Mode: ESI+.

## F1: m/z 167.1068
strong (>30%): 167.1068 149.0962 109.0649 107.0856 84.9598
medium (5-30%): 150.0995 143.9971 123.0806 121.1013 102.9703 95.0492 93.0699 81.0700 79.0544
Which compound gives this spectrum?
The ion is C10H15O2+. tR 2.6 min.
Peaks: 167.1068 C10H15O2+ (precursor) | 149.0962 C10H13O+ loss of H2O | 123.0806 C8H11O+ loss of C2H4O | 121.1013 C9H13+ loss of CH2O2 | 109.0649 C7H9O+ loss of C3H6O | 107.0856 C8H11+ loss of C2H4O2 | 95.0492 C6H7O+ loss of C4H8O | 93.0699 C7H9+ loss of C3H6O2 | 81.0700 C6H9+ loss of C4H6O2 | 79.0544 C6H7+ loss of C4H8O2

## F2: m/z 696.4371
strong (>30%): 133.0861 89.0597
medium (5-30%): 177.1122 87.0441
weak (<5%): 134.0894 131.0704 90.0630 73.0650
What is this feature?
Likely HO-PEG15-OH, OCCOCCOCCOCCOCCOCCOCCOCCOCCOCCOCCOCCOCCOCCOCCO (C30H62O16, [M+NH4]+). Class: Organooxygen compounds. tR 2.9 min.
Peaks: 177.1122 C8H17O4+ (*CCOCCOCCOCCO) | 133.0861 C6H13O3+ (*CCOCCOCCO) | 89.0597 C4H9O2+ (*CCOCCO) | 87.0441 C4H7O2+
Candidates for C30H62O16 [M+NH4]+, with the chance of each: HO-PEG15-OH, OCCOCCOCCOCCOCCOCCOCCOCCOCCOCCOCCOCCOCCOCCOCCO: 0.89 | not listed: 0.11

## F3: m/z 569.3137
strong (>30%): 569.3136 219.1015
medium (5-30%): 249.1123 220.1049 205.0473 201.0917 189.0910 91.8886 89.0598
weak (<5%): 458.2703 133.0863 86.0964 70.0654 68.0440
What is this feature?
Likely dodecaethylene glycol, OCCOCCOCCOCCOCCOCCOCCOCCOCCOCCOCCOCCO (C24H50O13, [M+Na]+). Another ion of the same compound would help confirm this. tR 2.7 min.
Peaks: 569.3136 C24H50NaO13+ (precursor) | 249.1123 C14H17O4+ | 219.1015 C13H15O3+ | 201.0917 C13H13O2+ | 189.0910 C12H13O2+ | 133.0863 C6H13O3+ (*CCOCCOCCO) | 89.0598 C4H9O2+ (*CCOCCO)

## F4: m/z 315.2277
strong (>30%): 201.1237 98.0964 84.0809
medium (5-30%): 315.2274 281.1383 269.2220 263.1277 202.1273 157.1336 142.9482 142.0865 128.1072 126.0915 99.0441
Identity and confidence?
Ion formula probably C16H31N2O4+. tR 2.7 min.
Peaks: 315.2274 C16H31N2O4+ (precursor) | 269.2220 C15H29N2O2+ loss of CH2O2 | 201.1237 C9H17N2O3+ | 157.1336 C8H17N2O+ | 142.0865 C7H12NO2+ | 128.1072 C7H14NO+ | 126.0915 C7H12NO+ | 99.0441 C5H7O2+ | 98.0964 C6H12N+ | 84.0809 C5H10N+

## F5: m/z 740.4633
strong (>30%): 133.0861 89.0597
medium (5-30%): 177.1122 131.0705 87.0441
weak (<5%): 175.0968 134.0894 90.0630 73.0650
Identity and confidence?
Likely HO-PEG16-OH, OCCOCCOCCOCCOCCOCCOCCOCCOCCOCCOCCOCCOCCOCCOCCOCCO (C32H66O17, [M+NH4]+). Class: Organooxygen compounds. tR 3.0 min.
Peaks: 177.1122 C8H17O4+ (*CCOCCOCCOCCO) | 133.0861 C6H13O3+ (*CCOCCOCCO) | 131.0705 C6H11O3+ | 89.0597 C4H9O2+ (*CCOCCO) | 87.0441 C4H7O2+
Candidates for C32H66O17 [M+NH4]+, with the chance of each: HO-PEG16-OH, OCCOCCOCCOCCOCCOCCOCCOCCOCCOCCOCCOCCOCCOCCOCCOCCO: 0.84 | not listed: 0.16

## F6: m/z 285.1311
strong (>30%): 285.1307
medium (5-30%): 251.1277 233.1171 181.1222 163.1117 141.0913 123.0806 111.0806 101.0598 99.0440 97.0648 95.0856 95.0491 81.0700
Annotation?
A weak lead: MG 9:1;O2, C12H22O6, [M+Na]+. Another ion of the same compound would help confirm this. tR 2.8 min.
Peaks: 285.1307 C12H22NaO6+ (precursor) | 181.1222 C11H17O2+ | 163.1117 C11H15O+ | 141.0913 C8H13O2+ | 123.0806 C8H11O+ | 111.0806 C7H11O+ | 101.0598 C5H9O2+ | 99.0440 C5H7O2+ | 97.0648 C6H9O+ | 95.0856 C7H11+ | 95.0491 C6H7O+ | 81.0700 C6H9+

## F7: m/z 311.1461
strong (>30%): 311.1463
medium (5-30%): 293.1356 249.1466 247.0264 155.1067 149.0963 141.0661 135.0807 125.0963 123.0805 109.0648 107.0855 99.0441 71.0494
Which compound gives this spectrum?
Likely formula C14H24O6 ([M+Na]+, ion C14H24NaO6+). This scan alone may not settle the call. tR 2.6 min.
Peaks: 311.1463 C14H24NaO6+ (precursor) | 293.1356 C14H22NaO5+ loss of H2O | 249.1466 C13H22NaO3+ loss of CH2O3 | 155.1067 C9H15O2+ | 149.0963 C10H13O+ | 135.0807 C9H11O+ | 125.0963 C8H13O+ | 123.0805 C8H11O+ | 109.0648 C7H9O+ | 107.0855 C8H11+ | 99.0441 C5H7O2+ | 71.0494 C4H7O+

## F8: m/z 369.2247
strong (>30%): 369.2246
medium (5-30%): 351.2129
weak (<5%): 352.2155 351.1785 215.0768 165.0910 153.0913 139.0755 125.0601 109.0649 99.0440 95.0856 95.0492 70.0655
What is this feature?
Fragments with one fitting formula: 153.0913 C9H13O2+, 139.0755 C8H11O2+, 125.0601 C7H9O2+, 109.0649 C7H9O+, 99.0440 C5H7O2+, 95.0856 C7H11+, 95.0492 C6H7O+, 70.0655 C4H8N+. No confident formula. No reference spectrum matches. tR 2.6 min.

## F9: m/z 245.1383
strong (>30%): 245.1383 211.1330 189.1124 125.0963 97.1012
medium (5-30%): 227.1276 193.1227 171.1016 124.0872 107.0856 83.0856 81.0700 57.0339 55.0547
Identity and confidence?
Losses from the precursor: H2O to 227.1276, C6H10O5 to 83.0856. Fragments with one fitting formula: 171.1016 C9H15O3+, 125.0963 C8H13O+, 124.0872 C6H10N3+, 107.0856 C8H11+, 97.1012 C7H13+, 83.0856 C6H11+, 81.0700 C6H9+, 57.0339 C3H5O+, 55.0547 C4H7+. No confident formula. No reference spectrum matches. tR 2.8 min.

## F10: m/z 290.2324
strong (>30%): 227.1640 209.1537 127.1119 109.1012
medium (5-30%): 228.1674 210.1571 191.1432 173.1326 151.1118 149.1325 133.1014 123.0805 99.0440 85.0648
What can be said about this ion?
Likely formula C15H28O4 ([M+NH4]+, ion C15H32NO4+). tR 2.9 min.
Peaks: 227.1640 C13H23O3+ loss of C2H9NO | 209.1537 C13H21O2+ loss of C2H11NO2 | 191.1432 C13H19O+ loss of C2H13NO3 | 173.1326 C13H17+ | 151.1118 C10H15O+ | 149.1325 C11H17+ | 133.1014 C10H13+ | 127.1119 C8H15O+ | 123.0805 C8H11O+ | 109.1012 C8H13+ | 99.0440 C5H7O2+ | 85.0648 C5H9O+

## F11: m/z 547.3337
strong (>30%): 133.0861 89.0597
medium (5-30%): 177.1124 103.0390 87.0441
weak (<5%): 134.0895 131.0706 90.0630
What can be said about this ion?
Likely dodecaethylene glycol, OCCOCCOCCOCCOCCOCCOCCOCCOCCOCCOCCOCCO (C24H50O13, [M+H]+). Class: Organooxygen compounds. tR 2.7 min.
Peaks: 177.1124 C8H17O4+ (*CCOCCOCCOCCO) | 133.0861 C6H13O3+ (*CCOCCOCCO) | 103.0390 C4H7O3+ | 89.0597 C4H9O2+ (*CCOCCO) | 87.0441 C4H7O2+
Candidates for C24H50O13 [M+H]+, with the chance of each: dodecaethylene glycol, OCCOCCOCCOCCOCCOCCOCCOCCOCCOCCOCCOCCO: 0.83 | not listed: 0.17

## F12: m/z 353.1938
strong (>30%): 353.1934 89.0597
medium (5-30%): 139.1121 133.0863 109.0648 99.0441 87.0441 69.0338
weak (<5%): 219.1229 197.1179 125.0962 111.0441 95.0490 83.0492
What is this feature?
Ion formula probably C22H26NO3+. The selected precursor is its M+1 isotope peak. tR 2.8 min.

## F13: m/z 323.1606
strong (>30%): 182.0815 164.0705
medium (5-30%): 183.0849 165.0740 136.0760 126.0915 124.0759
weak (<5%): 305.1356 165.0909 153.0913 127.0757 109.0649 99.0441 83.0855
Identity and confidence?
Ion formula probably C16H23N2O5+. tR 2.7 min.
Peaks: 182.0815 C9H12NO3+ | 164.0705 C9H10NO2+ | 136.0760 C8H10NO+ | 126.0915 C7H12NO+ | 124.0759 C7H10NO+

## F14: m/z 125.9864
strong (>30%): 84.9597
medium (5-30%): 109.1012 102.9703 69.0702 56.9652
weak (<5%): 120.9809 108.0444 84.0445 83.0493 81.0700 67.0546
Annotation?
Likely calcium adduct ion: CaC3H4NO2+. tR 2.9 min.

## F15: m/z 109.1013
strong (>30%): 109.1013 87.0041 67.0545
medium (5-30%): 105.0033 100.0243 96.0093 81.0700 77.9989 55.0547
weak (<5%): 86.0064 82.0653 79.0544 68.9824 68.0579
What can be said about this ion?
The ion is C8H13+. This scan alone may not settle the call. tR 2.9 min.

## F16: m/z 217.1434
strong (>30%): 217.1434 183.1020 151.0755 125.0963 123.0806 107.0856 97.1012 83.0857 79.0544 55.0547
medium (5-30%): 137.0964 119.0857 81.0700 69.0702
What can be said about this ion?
A weak lead: MG 8:1, C11H20O4, [M+H]+. tR 2.6 min.
Peaks: 217.1434 C11H21O4+ (precursor) | 183.1020 C10H15O3+ loss of CH6O | 151.0755 C9H11O2+ loss of C2H10O2 | 137.0964 C9H13O+ loss of C2H8O3 | 125.0963 C8H13O+ loss of C3H8O3 | 123.0806 C8H11O+ loss of C3H10O3 | 119.0857 C9H11+ loss of C2H10O4 | 107.0856 C8H11+ | 97.1012 C7H13+ | 83.0857 C6H11+ | 81.0700 C6H9+ | 79.0544 C6H7+ | 69.0702 C5H9+ | 55.0547 C4H7+

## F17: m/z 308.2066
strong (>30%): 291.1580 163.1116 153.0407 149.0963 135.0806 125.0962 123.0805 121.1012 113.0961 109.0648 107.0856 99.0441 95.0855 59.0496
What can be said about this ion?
Ion formula probably C14H30NO6+. This scan alone may not settle the call. tR 3.0 min.
Peaks: 163.1116 C11H15O+ | 149.0963 C10H13O+ | 135.0806 C9H11O+ | 125.0962 C8H13O+ | 123.0805 C8H11O+ | 121.1012 C9H13+ | 113.0961 C7H13O+ | 109.0648 C7H9O+ | 107.0856 C8H11+ | 99.0441 C5H7O2+ | 95.0855 C7H11+ | 59.0496 C3H7O+

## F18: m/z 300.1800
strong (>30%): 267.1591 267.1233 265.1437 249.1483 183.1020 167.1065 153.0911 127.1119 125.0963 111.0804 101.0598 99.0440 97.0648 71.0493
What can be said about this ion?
Ion formula probably C15H26NO5+. tR 2.7 min.
Peaks: 265.1437 C15H21O4+ loss of H2O + NH3 | 183.1020 C10H15O3+ | 167.1065 C10H15O2+ | 153.0911 C9H13O2+ | 127.1119 C8H15O+ | 125.0963 C8H13O+ | 111.0804 C7H11O+ | 101.0598 C5H9O2+ | 99.0440 C5H7O2+ | 97.0648 C6H9O+ | 71.0493 C4H7O+

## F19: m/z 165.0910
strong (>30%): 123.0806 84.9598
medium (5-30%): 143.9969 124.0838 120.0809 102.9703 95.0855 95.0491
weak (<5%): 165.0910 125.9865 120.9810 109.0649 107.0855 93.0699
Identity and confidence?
Likely formula C10H12O2 ([M+H]+, ion C10H13O2+). tR 2.8 min.
Peaks: 165.0910 C10H13O2+ (precursor) | 123.0806 C8H11O+ loss of C2H2O | 95.0855 C7H11+ loss of C3H2O2 | 95.0491 C6H7O+ loss of C4H6O

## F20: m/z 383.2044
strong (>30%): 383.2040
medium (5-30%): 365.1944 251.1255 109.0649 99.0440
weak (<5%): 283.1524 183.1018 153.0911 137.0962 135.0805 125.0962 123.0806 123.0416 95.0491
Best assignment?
Losses from the precursor: H2O to 365.1944. Fragments with one fitting formula: 153.0911 C9H13O2+, 137.0962 C9H13O+, 135.0805 C9H11O+, 125.0962 C8H13O+, 123.0806 C8H11O+, 109.0649 C7H9O+, 99.0440 C5H7O2+, 95.0491 C6H7O+. No confident formula. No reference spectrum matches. tR 2.8 min.

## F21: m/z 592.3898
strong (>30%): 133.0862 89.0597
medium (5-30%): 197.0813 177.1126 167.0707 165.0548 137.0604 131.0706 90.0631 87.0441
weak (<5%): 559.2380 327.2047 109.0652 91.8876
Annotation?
Ion formula probably C26H58NO13+. tR 2.7 min.
Peaks: 197.0813 C10H13O4+ | 177.1126 C8H17O4+ | 167.0707 C9H11O3+ | 165.0548 C9H9O3+ | 137.0604 C8H9O2+ | 133.0862 C6H13O3+ | 131.0706 C6H11O3+ | 89.0597 C4H9O2+ | 87.0441 C4H7O2+
Candidates for C26H54O13 [M+NH4]+, with the chance of each: CCOCCOCCOCCOCCOCCOCCOCCOCCOCCOCCOCCOCCO: 0.08 | OCCOCCOCCOCCOCCOCCCCOCCOCCOCCOCCOCCOCCO: 0.07 | not listed: 0.85

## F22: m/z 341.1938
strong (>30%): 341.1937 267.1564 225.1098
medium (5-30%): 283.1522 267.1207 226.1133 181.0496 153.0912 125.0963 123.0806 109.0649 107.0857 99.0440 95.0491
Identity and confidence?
Likely formula C16H30O6 ([M+Na]+, ion C16H30NaO6+). This scan alone may not settle the call. tR 2.8 min.
Peaks: 341.1937 C16H30NaO6+ (precursor) | 283.1522 C13H24NaO5+ loss of C3H6O | 267.1564 C13H24NaO4+ loss of C3H6O2 | 267.1207 C12H20NaO5+ loss of C4H10O | 225.1098 C10H18NaO4+ | 153.0912 C9H13O2+ | 125.0963 C8H13O+ | 123.0806 C8H11O+ | 109.0649 C7H9O+ | 107.0857 C8H11+ | 99.0440 C5H7O2+ | 95.0491 C6H7O+

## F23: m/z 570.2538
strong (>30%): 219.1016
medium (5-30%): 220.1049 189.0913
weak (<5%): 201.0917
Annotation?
Tentatively 5'-Methoxyisolariciresinol 3alpha-O-beta-glucopyranoside, COc1cc2c(cc1O)C(c1cc(OC)c(O)c(OC)c1)C(COC1OC(CO)C(O)C(O)C1O)C(CO)C2 or a related isomer (C27H36O12, [M+NH4]+). Class: Lignan glycosides. tR 2.7 min.
Peaks: 219.1016 C13H15O3+ | 189.0913 C12H13O2+
Candidates for C27H36O12 [M+NH4]+, with the chance of each: 5'-Methoxyisolariciresinol 3alpha-O-beta-glucopyranoside, COc1cc2c(cc1O)C(c1cc(OC)c(O)c(OC)c1)C(COC1OC(CO)C(O)C(O)C1O)C(CO)C2: 0.18 | Lyoniside, COc1cc(C2c3c(cc(OC)c(O)c3OC)CC(CO)C2COC2OCC(O)C(O)C2O)cc(OC)c1O: 0.13 | not listed: 0.69

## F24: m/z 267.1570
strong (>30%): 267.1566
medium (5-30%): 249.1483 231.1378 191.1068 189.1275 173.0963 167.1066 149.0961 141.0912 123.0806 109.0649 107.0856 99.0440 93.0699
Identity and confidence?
Ion formula probably C13H24NaO4+. This scan alone may not settle the call. tR 2.7 min.
Peaks: 267.1566 C13H24NaO4+ (precursor) | 189.1275 C13H17O+ loss of H7NaO3 | 167.1066 C10H15O2+ | 149.0961 C10H13O+ | 141.0912 C8H13O2+ | 123.0806 C8H11O+ | 109.0649 C7H9O+ | 107.0856 C8H11+ | 99.0440 C5H7O2+ | 93.0699 C7H9+

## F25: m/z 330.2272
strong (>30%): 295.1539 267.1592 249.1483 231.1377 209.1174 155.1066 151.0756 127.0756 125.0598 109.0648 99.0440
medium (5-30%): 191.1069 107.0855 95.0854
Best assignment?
Likely formula C17H28O5 ([M+NH4]+, ion C17H32NO5+). tR 2.8 min.
Peaks: 267.1592 C15H23O4+ loss of C2H9NO | 249.1483 C15H21O3+ loss of C2H11NO2 | 231.1377 C15H19O2+ loss of C2H13NO3 | 155.1066 C9H15O2+ | 151.0756 C9H11O2+ | 127.0756 C7H11O2+ | 125.0598 C7H9O2+ | 109.0648 C7H9O+ | 107.0855 C8H11+ | 99.0440 C5H7O2+ | 95.0854 C7H11+
Candidates for C17H28O5 [M+NH4]+, with the chance of each: Arteether, CCOC1OC2OC3(C)CCC4C(C)CCC(C1C)C24OO3: 0.23 | not listed: 0.77

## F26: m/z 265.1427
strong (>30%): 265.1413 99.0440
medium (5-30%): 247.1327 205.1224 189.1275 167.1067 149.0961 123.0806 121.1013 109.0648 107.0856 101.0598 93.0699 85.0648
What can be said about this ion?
Losses from the precursor: H2O to 247.1327, C2H4O2 to 205.1224. Formula candidates: C15H21O4+ (score 0.89, explains 100%). Assuming C15H21O4+: assigned ions: 247.1327 C15H19O3+, 205.1224 C13H17O2+, 189.1275 C13H17O+, 167.1067 C10H15O2+, 149.0961 C10H13O+, 123.0806 C8H11O+, 121.1013 C9H13+, 109.0648 C7H9O+, 107.0856 C8H11+, 101.0598 C5H9O2+, 99.0440 C5H7O2+, 93.0699 C7H9+, 85.0648 C5H9O+. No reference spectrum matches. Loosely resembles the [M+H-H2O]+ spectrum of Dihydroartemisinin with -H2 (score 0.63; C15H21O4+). tR 2.8 min.

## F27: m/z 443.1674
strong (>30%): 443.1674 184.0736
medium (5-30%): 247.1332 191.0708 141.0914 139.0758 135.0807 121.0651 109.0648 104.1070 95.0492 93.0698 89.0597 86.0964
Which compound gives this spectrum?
Fragments with one fitting formula: 141.0914 C8H13O2+, 139.0758 C8H11O2+, 135.0807 C9H11O+, 121.0651 C8H9O+, 109.0648 C7H9O+, 104.1070 C5H14NO+, 95.0492 C6H7O+, 93.0698 C7H9+, 89.0597 C4H9O2+, 86.0964 C5H12N+. No confident formula. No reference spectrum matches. tR 2.8 min.

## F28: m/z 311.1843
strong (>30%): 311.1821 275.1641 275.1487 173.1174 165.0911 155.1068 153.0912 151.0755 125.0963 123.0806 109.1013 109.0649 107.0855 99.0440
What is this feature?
Losses from the precursor: 2 H2O to 275.1641. Fragments with one fitting formula: 173.1174 C9H17O3+, 165.0911 C10H13O2+, 155.1068 C9H15O2+, 153.0912 C9H13O2+, 151.0755 C9H11O2+, 125.0963 C8H13O+, 123.0806 C8H11O+, 109.1013 C8H13+, 109.0649 C7H9O+, 107.0855 C8H11+, 99.0440 C5H7O2+. No confident formula. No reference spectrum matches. tR 2.7 min.

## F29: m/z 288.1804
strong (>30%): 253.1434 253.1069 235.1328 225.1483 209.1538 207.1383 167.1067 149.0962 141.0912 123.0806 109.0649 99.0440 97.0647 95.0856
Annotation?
Likely formula C14H22O5 ([M+NH4]+, ion C14H26NO5+). tR 2.8 min.
Peaks: 253.1434 C14H21O4+ loss of H2O + NH3 | 235.1328 C14H19O3+ loss of 2 H2O + NH3 | 225.1483 C13H21O3+ loss of CH5NO2 | 209.1538 C13H21O2+ loss of CH5NO3 | 207.1383 C13H19O2+ loss of CH7NO3 | 167.1067 C10H15O2+ | 149.0962 C10H13O+ | 141.0912 C8H13O2+ | 123.0806 C8H11O+ | 109.0649 C7H9O+ | 99.0440 C5H7O2+ | 97.0647 C6H9O+ | 95.0856 C7H11+
